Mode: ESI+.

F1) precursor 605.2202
strong (>30%): 605.2199 [C28H38NaO13+ (precursor)]
medium (5-30%): 181.0495 [C9H9O4+]
weak (<5%): 445.1913 [C17H33O13+] 397.1249 [C20H22NaO7+] 303.0895 249.1153 219.1032 [C13H15O3+] 205.0503 [C11H9O4+] 203.0714 [C12H11O3+] 194.0916 193.0886 189.0549 [C11H9O3+] 179.0729 167.0723 161.0620 151.0407 149.0605 [C9H9O2+] 137.0610
Annotation: C28H38NaO13+; most likely C28H38O13 as [M+Na]+. No structure assigned. This scan alone may not settle the call. Confidence 0.92. Eluted at 2.2 min.

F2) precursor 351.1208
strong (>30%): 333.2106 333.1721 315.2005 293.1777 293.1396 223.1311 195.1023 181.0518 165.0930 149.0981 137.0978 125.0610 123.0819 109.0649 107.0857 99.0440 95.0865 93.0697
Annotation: The ion is C19H20NaO5+. This ion alone may not settle the call. Eluted at 2.7 min.

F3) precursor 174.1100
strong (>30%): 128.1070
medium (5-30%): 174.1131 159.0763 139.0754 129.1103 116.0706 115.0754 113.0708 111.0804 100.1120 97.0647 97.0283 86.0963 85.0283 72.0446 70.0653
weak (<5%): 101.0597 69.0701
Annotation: Small ions: 116.0706 C5H10NO2+, 113.0708 C5H9N2O+. Eluted at 0.4 min.

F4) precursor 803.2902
strong (>30%): 413.1415
medium (5-30%): 414.1442 251.0930 [C13H15O5+]
Annotation: Tentatively COc1cc(CC(O)CO)cc(OC)c1OC1OC(CO)C(O)C(O)C1O or a related isomer (C17H26O10, [2M+Na]+). This ion alone may not settle the call. Confidence 0.52. Eluted at 0.7 min.

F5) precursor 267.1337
strong (>30%): 121.0647 [C8H9O+]
medium (5-30%): 250.1110 222.1156 221.1282 [C12H17N2O2+] 167.0706 [C9H11O3+] 138.0914 [C8H12NO+] 136.0618 [C7H8N2O+•] 130.0500 [C5H8NO3+] 122.0682 102.0551 [C4H8NO2+] 84.0444 [C4H6NO+]
weak (<5%): 251.1144 180.1045 87.0448 [C4H7O2+]
Annotation: [M+H]+ of C13H18N2O4; best candidate, uncertain: gamma-glutamyltyramine, NC(CCC(=O)NCCc1ccc(O)cc1)C(=O)O. Likely class: Carboxylic acids and derivatives. Confidence 0.68. Eluted at 0.6 min.
Chance of each structure for C13H18N2O4 [M+H]+: gamma-glutamyltyramine, NC(CCC(=O)NCCc1ccc(O)cc1)C(=O)O, p=0.68; NC(=O)CCC(NCCc1ccc(O)cc1)C(=O)O, p=0.03; other, p=0.29

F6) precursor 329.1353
strong (>30%): 211.0754 [C14H11O2+]
medium (5-30%): 311.1321 269.1161 [C17H17O3+] 253.0853 [C16H13O3+] 251.1064 [C17H15O2+] 225.0911 [C15H13O2+] 212.0788
weak (<5%): 137.0601 [C8H9O2+]
Annotation: C19H21O5+; most likely C19H20O5 as [M+H]+. No structure assigned. Confidence 0.78. Eluted at 2.7 min.
Chance of each structure for C19H20O5 [M+H]+: O=C1CCc2ccc(O)c(c2)-c2cc(ccc2O)CC(O)C(O)C1, p=0.15; Casuarinondiol, O=C1CCC(O)Cc2ccc(O)c(c2)-c2cc(ccc2O)CC1O, p=0.04; other, p=0.81

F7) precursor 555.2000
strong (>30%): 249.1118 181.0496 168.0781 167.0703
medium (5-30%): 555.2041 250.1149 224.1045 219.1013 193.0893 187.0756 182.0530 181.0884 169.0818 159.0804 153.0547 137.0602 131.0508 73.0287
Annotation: Small ions: 73.0287 C3H5O2+. Eluted at 2.5 min.

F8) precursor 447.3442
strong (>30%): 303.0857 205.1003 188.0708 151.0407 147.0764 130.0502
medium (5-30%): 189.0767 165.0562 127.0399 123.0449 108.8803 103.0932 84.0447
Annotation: Small ions: 130.0502 C5H8NO3+, 123.0449 C7H7O2+, 84.0447 C4H6NO+. Eluted at 0.7 min.

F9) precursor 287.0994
strong (>30%): 287.0992 [C13H16N2NaO4+ (precursor)]
medium (5-30%): 271.1652 271.0819 [C13H14NNaO4+•] 270.0728 [C13H13NNaO4+] 253.1113 225.1636 224.1642 169.0605 [C7H9N2O3+] 152.0335 [C7H6NO3+] 151.0498 [C7H7N2O2+] 139.0407 127.0406 [C9H5N+•] 123.0541 [C6H7N2O+] 123.0451 [C7H7O2+]
weak (<5%): 271.1215 263.9083 237.9102 235.0998
Annotation: [M+Na]+ of C13H16N2O4; best candidate, uncertain: Phenylacetylglutamine, NC(=O)CCC(NC(=O)Cc1ccccc1)C(=O)O. Likely class: Carboxylic acids and derivatives. Confidence 0.58. Eluted at 1.5 min.
Chance of each structure for C13H16N2O4 [M+Na]+: Phenylacetylglutamine, NC(=O)CCC(NC(=O)Cc1ccccc1)C(=O)O, p=0.58; other, p=0.42

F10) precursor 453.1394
strong (>30%): 139.0390 [C7H7O3+] 123.0440 [C7H7O2+]
medium (5-30%): 292.0927 291.0850 [C15H15O6+] 207.0685 165.0567 147.0440 [C9H7O2+] 140.0442 85.0291 [C4H5O2+]
Annotation: Tentatively Catechin 7-O-glucopyranoside, OCC1OC(Oc2cc(O)c3c(c2)OC(c2ccc(O)c(O)c2)C(O)C3)C(O)C(O)C1O or a related isomer (C21H24O11, [M+H]+). Likely class: Flavonoids. Confidence 0.50. Eluted at 1.0 min.
Chance of each structure for C21H24O11 [M+H]+: Catechin 7-O-glucopyranoside, OCC1OC(Oc2cc(O)c3c(c2)OC(c2ccc(O)c(O)c2)C(O)C3)C(O)C(O)C1O, p=0.50; Catechin-5-O-glucoside, OCC1OC(Oc2cc(O)cc3c2CC(O)C(c2ccc(O)c(O)c2)O3)C(O)C(O)C1O, p=0.17; Catechin 4'-O-glucopyranoside, OCC1OC(Oc2ccc(C3Oc4cc(O)cc(O)c4CC3O)cc2O)C(O)C(O)C1O, p=0.07; Catechin 3'-glucoside, OCC1OC(Oc2cc(C3Oc4cc(O)cc(O)c4CC3O)ccc2O)C(O)C(O)C1O, p=0.05; other, p=0.21

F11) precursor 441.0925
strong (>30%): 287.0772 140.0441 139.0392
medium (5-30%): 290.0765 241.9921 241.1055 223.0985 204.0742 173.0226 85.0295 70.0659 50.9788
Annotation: Small ions: 140.0441 C5H6N3O2+, 85.0295 C4H5O2+, 70.0659 C4H8N+. Eluted at 1.4 min.

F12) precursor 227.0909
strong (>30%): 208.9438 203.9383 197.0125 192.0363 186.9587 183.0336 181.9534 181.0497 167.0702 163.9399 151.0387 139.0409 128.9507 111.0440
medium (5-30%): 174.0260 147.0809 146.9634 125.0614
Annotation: Tentative composition C11H15O5+. Eluted at 1.4 min.

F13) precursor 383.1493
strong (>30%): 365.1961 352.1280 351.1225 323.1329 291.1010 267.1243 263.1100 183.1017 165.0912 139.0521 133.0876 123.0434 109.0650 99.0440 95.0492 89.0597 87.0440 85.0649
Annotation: Mass differences fit CH4O to 351.1225. Small ions: 89.0597 C4H9O2+, 87.0440 C4H7O2+. Eluted at 2.6 min.

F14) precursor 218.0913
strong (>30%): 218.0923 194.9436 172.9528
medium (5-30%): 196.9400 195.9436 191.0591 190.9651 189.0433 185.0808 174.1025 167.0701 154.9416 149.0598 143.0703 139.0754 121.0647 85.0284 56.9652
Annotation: Mass differences fit CO2 to 174.1025. Small ions: 85.0284 C4H5O2+. Eluted at 0.6 min.

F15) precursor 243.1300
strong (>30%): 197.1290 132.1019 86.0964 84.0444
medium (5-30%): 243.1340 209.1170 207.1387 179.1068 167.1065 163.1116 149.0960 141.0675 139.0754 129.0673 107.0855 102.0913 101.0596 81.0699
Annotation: Small ions: 86.0964 C5H12N+. Eluted at 1.8 min.

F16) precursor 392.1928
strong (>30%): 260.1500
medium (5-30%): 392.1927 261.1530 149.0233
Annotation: Probably not a sample metabolite as such: magnesium adduct ion, MgC16H33N2O5Cl+. Confidence 0.54. Eluted at 2.4 min.

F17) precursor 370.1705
strong (>30%): 145.0859 [C7H13O3+]
medium (5-30%): 251.0905 [C13H15O5+] 221.0806 [C12H13O4+] 209.0814 [C11H13O4+] 191.0940 [C11H13NO2+•] 146.0894 131.0703 [C6H11O3+] 127.0754 [C7H11O2+] 71.0500 [C4H7O+]
Annotation: C14H28NO10+; most likely C14H24O10 as [M+NH4]+. No structure assigned. Likely class: Fatty Acyls. This scan alone may not settle the call. Confidence 0.91. Eluted at 1.7 min.

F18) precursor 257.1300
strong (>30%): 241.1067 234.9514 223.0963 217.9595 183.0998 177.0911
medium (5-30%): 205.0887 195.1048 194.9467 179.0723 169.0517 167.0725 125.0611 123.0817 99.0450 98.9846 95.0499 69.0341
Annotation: Small ions: 99.0450 C5H7O2+, 95.0499 C6H7O+. Eluted at 1.5 min.

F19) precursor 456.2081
strong (>30%): 132.1020 [C6H14NO2+] 86.0964 [C5H12N+]
medium (5-30%): 276.1432 [C12H22NO6+] 258.1329 [C12H20NO5+] 230.1383 [C11H20NO4+] 133.1055 97.0284 [C5H5O2+] 85.0283 [C4H5O2+]
weak (<5%): 438.1964 [C18H32NO11+] 182.0812 [C9H12NO3+] 121.0648 [C8H9O+] 87.0996
Annotation: C18H34NO12+; most likely C18H33NO12 as [M+H]+. No structure assigned. Confidence 0.90. Eluted at 0.4 min.
Chance of each structure for C18H33NO12 [M+H]+: CC(C)CC(NCC1(O)OC(CO)C(OC2OC(CO)C(O)C(O)C2O)C1O)C(=O)O, p=0.10; CC(C)CC(NCC1(O)OCC(O)C(OC2OC(CO)C(O)C(O)C2O)C1O)C(=O)O, p=0.08; other, p=0.82

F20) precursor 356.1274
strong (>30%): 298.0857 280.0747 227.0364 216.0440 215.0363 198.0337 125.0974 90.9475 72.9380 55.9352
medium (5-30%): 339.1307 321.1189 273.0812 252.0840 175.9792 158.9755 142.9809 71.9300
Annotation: Probably not a sample metabolite as such: iron adduct ion, FeC16H28O5+. Confidence 0.83. Eluted at 0.8 min.

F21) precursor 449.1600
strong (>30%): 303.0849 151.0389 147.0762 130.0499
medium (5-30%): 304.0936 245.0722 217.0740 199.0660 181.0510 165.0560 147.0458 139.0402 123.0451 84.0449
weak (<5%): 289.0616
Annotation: Small ions: 130.0499 C5H8NO3+, 123.0451 C7H7O2+, 84.0449 C4H6NO+. Eluted at 0.8 min.

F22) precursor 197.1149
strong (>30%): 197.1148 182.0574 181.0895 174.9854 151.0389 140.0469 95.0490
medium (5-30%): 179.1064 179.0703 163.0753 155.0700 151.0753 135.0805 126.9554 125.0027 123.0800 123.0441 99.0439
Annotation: Tentative composition C9H18NaO3+. The call may need more than this one scan. Some main peaks are unassigned, so the spectrum may be mixed. Eluted at 1.8 min.

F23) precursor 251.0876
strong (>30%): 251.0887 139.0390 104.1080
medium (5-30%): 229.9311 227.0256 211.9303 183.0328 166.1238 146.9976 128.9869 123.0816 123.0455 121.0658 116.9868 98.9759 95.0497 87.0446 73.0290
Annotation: Small ions: 123.0816 C8H11O+, 121.0658 C8H9O+, 87.0446 C4H7O2+, 73.0290 C3H5O2+. Eluted at 1.4 min.

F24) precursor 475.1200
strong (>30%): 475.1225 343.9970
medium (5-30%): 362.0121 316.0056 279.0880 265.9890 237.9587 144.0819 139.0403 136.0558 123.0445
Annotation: The ion is C21H24NaO11+. This ion alone may not settle the call. Some main peaks are unassigned, so the spectrum may be mixed. Eluted at 1.0 min.

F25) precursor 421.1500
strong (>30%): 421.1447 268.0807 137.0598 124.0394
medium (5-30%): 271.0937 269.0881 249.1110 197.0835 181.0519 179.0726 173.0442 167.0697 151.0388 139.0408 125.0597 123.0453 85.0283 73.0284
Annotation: Small ions: 85.0283 C4H5O2+, 73.0284 C3H5O2+. Tentative formulas, best first: C22H21N4O5+ 0.26. Eluted at 2.0 min.

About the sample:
Organism: Homo sapiens
Acquired on: Q Exactive
Preparation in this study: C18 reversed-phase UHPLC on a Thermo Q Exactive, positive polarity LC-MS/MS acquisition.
Material: feces
Method: C18 RP-UHPLC, positive mode, Q Exactive
Data set: ONR HumanStudy
